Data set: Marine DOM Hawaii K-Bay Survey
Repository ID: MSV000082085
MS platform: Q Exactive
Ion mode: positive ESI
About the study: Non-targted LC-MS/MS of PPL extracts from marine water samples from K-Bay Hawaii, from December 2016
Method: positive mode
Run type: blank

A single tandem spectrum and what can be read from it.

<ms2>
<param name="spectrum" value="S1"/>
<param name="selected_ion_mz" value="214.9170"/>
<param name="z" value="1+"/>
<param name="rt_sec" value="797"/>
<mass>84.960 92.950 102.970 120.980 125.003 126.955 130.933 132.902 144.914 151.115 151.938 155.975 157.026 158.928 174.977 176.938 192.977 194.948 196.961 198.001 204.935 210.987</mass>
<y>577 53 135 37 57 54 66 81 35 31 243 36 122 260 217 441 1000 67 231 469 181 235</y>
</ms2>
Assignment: Likely inorganic or metal-containing ion.
